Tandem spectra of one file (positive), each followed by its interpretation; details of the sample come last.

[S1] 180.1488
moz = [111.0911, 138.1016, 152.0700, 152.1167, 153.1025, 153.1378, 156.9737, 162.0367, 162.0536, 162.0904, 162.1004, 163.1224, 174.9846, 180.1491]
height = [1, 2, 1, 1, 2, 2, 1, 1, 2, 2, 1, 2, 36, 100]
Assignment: Ion formula probably C10H18N3+. The call may need more than this one scan. Retention time: 31 s.

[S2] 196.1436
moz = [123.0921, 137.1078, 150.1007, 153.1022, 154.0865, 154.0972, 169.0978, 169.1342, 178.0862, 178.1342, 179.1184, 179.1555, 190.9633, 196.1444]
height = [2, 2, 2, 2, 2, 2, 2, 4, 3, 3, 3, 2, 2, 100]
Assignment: Ion formula probably C10H18N3O+. Retention time: 31 s.

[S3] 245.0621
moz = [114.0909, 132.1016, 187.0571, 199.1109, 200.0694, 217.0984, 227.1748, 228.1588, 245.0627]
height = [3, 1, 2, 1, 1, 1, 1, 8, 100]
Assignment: Not annotated. Retention time: 101 s.

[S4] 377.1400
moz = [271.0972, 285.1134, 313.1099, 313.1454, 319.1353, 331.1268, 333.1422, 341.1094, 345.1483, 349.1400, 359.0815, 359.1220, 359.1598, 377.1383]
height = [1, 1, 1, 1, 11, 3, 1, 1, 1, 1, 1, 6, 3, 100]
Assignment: No annotation. Retention time: 211 s.

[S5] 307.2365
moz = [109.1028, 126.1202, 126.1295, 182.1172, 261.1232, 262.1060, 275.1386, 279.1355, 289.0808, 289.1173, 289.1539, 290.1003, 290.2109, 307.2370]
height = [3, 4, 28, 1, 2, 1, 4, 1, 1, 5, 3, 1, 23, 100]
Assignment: The ion is C18H31N2O2+. Retention time: 214 s.

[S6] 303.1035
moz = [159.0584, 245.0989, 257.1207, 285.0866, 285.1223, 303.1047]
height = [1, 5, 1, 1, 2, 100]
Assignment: Ion formula probably C11H20NaO8+. Retention time: 219 s.
Peaks: 245.0989 = C9H18NaO6+ (C2H2O2 lost); 303.1047 = precursor

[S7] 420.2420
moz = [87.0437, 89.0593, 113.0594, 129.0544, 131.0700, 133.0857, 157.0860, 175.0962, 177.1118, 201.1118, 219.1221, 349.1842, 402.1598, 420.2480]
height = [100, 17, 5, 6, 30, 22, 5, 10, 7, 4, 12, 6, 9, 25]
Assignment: Low-mass fragments fit 133.0857 C6H13O3+, 131.0700 C6H11O3+, 129.0544 C6H9O3+, 89.0593 C4H9O2+, 87.0437 C4H7O2+. Commonly read as 133.0857 (polyethylene glycol unit), 89.0593 (polyethylene glycol unit), though other structures fit. Retention time: 221 s.

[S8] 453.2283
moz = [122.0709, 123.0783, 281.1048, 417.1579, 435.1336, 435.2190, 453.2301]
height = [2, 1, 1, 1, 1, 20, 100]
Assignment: Tentative formulas, best first: C25H30FN4O3+ 0.10. Mass differences fit H2O to 435.2190. Low-mass fragments fit 122.0709 C6H8N3+. Retention time: 283 s.

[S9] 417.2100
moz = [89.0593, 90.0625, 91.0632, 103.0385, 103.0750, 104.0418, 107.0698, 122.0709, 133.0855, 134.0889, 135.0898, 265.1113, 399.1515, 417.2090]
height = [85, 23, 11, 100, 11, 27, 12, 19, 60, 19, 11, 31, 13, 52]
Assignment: Low-mass fragments fit 133.0855 C6H13O3+, 122.0709 C6H8N3+, 107.0698 C4H11O3+, 103.0750 C5H11O2+, 103.0385 C4H7O3+, 89.0593 C4H9O2+. Commonly read as 133.0855 (polyethylene glycol unit), 89.0593 (polyethylene glycol unit), though other structures fit. Retention time: 292 s.

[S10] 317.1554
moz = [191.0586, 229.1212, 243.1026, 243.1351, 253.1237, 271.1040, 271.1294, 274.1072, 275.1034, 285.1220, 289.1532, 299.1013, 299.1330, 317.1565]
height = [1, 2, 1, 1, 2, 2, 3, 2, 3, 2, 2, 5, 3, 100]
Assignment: Likely calcium adduct ion: CaC13H29N2O2S+. Retention time: 305 s.

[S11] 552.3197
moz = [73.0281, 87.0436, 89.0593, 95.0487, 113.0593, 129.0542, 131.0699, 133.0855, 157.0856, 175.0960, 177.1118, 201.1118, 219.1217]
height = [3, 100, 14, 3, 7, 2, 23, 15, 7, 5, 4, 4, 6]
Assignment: Tentative formulas, best first: C26H52NO7P2+ 0.17. Low-mass fragments fit 157.0856 C8H13O3+, 133.0855 C6H13O3+, 131.0699 C6H11O3+, 113.0593 C6H9O2+, 89.0593 C4H9O2+, 87.0436 C4H7O2+. Retention time: 313 s.

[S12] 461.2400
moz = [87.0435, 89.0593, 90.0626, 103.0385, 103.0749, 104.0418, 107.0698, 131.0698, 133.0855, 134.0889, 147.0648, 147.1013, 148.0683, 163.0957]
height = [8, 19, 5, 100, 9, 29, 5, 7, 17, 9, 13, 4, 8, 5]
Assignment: Low-mass fragments fit 147.0648 C6H11O4+, 133.0855 C6H13O3+, 131.0698 C6H11O3+, 103.0749 C5H11O2+, 103.0385 C4H7O3+, 89.0593 C4H9O2+, 87.0435 C4H7O2+. Commonly read as 133.0855 (polyethylene glycol unit), 89.0593 (polyethylene glycol unit), though other structures fit. Retention time: 322 s.

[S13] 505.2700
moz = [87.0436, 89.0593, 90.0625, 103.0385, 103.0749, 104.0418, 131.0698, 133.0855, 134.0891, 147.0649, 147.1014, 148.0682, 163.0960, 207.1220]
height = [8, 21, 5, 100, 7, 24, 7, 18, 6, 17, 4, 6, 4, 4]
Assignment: Low-mass fragments fit 147.0649 C6H11O4+, 133.0855 C6H13O3+, 131.0698 C6H11O3+, 103.0749 C5H11O2+, 103.0385 C4H7O3+, 89.0593 C4H9O2+, 87.0436 C4H7O2+. Commonly read as 133.0855 (polyethylene glycol unit), 89.0593 (polyethylene glycol unit), though other structures fit. Retention time: 349 s.

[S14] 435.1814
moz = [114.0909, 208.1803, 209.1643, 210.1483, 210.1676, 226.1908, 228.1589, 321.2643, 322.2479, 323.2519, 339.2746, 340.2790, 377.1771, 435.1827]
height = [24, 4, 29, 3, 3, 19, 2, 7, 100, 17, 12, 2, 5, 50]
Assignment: The ion is C17H32NaO11+. This ion alone may not settle the call. Retention time: 365 s.

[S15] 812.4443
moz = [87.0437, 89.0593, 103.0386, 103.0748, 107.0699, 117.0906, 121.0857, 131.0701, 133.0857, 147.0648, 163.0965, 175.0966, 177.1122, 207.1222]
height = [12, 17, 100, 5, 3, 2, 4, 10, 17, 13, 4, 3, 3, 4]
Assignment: Low-mass fragments fit 147.0648 C6H11O4+, 133.0857 C6H13O3+, 131.0701 C6H11O3+, 103.0386 C4H7O3+, 89.0593 C4H9O2+, 87.0437 C4H7O2+. Commonly read as 133.0857 (polyethylene glycol unit), 89.0593 (polyethylene glycol unit), though other structures fit. Retention time: 490 s.

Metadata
Source given for the study: environmental samples
Instrument: LTQ Orbitrap Elite
Study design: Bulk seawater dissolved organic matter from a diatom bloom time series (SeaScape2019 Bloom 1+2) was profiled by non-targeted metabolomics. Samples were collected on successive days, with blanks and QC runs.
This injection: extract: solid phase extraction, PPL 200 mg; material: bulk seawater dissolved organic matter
Data set: IIN - SeaScape2019 Bloom1+2 Bulk Water Community Metabolome (DOM)
Tags: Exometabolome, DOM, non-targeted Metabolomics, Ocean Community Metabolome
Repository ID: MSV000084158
